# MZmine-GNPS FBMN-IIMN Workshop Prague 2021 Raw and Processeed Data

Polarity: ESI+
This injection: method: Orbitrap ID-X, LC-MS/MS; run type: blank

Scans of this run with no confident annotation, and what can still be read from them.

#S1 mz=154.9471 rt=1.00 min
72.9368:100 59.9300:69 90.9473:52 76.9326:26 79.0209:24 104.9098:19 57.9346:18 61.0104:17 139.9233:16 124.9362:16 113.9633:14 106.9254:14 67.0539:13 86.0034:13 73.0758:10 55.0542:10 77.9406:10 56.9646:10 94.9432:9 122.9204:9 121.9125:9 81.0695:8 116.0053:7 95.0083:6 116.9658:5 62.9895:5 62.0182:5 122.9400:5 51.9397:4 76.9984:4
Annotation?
Likely inorganic or metal-containing ion. (p = 0.80)

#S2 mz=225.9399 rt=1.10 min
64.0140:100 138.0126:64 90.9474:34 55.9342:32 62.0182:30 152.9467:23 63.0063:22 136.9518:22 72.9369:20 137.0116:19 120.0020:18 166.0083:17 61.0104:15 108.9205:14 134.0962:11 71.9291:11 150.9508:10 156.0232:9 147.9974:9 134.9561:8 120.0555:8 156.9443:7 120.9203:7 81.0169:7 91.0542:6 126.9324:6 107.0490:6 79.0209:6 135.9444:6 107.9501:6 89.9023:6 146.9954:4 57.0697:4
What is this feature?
Not annotated.

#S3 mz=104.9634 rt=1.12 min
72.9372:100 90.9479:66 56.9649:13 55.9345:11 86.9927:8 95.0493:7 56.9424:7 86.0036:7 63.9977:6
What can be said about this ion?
Likely inorganic or metal-containing ion. (p = 0.80)

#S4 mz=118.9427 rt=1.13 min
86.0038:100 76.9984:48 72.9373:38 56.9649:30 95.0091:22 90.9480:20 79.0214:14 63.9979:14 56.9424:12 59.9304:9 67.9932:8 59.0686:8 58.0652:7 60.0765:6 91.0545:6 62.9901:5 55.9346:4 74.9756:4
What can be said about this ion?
Losses from the precursor: CO to 90.9480, CH2O2 to 72.9373.

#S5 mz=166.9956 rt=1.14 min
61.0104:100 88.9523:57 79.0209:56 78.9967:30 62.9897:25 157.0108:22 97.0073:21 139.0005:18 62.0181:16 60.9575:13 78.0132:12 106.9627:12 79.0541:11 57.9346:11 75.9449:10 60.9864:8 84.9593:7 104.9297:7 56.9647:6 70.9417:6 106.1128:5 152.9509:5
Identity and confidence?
Losses from the precursor: CO to 139.0005.

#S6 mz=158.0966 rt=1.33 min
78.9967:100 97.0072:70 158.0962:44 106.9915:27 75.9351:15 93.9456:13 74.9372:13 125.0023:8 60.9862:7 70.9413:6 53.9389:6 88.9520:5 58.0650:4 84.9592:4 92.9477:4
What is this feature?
Tentative composition C11H12N+. This spectrum alone may not be enough to confirm it. Some main peaks are unassigned, so the spectrum may be mixed.

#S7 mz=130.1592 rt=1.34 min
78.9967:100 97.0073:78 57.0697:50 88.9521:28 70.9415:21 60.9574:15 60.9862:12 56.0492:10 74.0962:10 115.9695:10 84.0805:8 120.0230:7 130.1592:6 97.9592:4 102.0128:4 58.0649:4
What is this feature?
Tentative composition C8H20N+. Some main peaks are unassigned, so the spectrum may be mixed.

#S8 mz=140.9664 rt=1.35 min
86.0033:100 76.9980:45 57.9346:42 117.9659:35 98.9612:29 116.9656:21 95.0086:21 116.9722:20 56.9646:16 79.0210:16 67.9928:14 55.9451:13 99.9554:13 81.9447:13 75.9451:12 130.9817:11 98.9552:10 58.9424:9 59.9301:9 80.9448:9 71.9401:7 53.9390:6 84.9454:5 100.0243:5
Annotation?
Likely inorganic or metal-containing ion. (p = 0.80)

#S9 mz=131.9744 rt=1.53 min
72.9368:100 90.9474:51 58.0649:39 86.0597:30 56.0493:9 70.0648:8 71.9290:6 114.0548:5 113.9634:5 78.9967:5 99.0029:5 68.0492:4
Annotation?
Likely inorganic or metal-containing ion. (p = 0.80)

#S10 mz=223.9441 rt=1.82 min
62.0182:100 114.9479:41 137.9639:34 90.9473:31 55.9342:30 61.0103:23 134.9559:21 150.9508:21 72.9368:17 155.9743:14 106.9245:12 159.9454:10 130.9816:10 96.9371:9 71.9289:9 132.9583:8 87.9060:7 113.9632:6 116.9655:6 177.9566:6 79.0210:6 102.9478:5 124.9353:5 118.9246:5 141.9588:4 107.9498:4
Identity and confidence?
Likely inorganic or metal-containing ion. (p = 0.80)

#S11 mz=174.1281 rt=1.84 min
132.0805:100[C9H10N+ loss of C3H6] 55.9341:64 118.0647:61[C8H8N+ loss of C4H8] 144.0805:39[C10H10N+ loss of C2H6] 72.9368:38 145.0882:35[C10H11N+•] 174.1274:30[precursor] 56.9346:27 90.9473:27 159.1039:21[C11H13N+•] 106.0646:19[C7H8N+ loss of C5H8] 91.0540:19[C7H7+ loss of C5H9N] 130.0649:17[C9H8N+ loss of C3H8] 158.0960:17[C11H12N+ loss of CH4] 57.0697:16[C4H9+] 117.0569:16[C8H7N+•] 73.9373:15 131.0728:13[C9H9N+•] 73.0282:12 73.9445:11 91.9478:11 71.9289:8 146.0959:7[C10H12N+ loss of C2H4] 156.9907:7 128.9494:7 62.0057:7 103.9510:6
What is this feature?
Ion C12H16N+, likely [M+H]+ of C12H15N; structure open. (p = 0.80).
Candidates for C12H15N [M+H]+, with the chance of each: 2,2,4-Trimethyl-1,2-dihydroquinoline, CC1=CC(C)(C)Nc2ccccc21, p=46%; 2,2,3-trimethyl-1H-quinoline, CC1=Cc2ccccc2NC1(C)C, p=6%; other, p=48%

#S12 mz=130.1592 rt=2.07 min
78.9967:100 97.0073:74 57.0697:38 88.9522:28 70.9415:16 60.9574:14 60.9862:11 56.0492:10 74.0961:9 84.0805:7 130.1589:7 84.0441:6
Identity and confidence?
Tentative composition C8H20N+. Some main peaks are unassigned, so the spectrum may be mixed.

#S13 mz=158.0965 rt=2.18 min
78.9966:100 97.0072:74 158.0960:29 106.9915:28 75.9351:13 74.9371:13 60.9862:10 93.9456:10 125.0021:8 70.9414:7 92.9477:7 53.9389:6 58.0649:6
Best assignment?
Tentative composition C11H12N+. This spectrum alone may not be enough to confirm it. Some main peaks are unassigned, so the spectrum may be mixed.

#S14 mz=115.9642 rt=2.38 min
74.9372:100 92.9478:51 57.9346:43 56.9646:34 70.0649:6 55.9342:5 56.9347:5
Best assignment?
Probably not a sample metabolite as such: nickel adduct ion, NiC2H4NO+. (p = 0.86)

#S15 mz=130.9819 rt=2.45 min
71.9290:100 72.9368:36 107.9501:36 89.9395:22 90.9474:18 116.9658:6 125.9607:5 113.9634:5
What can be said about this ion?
Likely inorganic or metal-containing ion. (p = 0.80)

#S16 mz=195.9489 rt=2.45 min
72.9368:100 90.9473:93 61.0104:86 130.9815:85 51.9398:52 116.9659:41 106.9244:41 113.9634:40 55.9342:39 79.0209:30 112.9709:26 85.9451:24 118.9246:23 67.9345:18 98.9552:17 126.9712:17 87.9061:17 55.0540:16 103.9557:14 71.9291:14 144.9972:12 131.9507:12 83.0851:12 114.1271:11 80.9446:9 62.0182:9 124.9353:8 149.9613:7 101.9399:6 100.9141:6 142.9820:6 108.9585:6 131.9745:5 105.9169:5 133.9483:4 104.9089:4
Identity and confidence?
Likely inorganic or metal-containing ion. (p = 0.80)
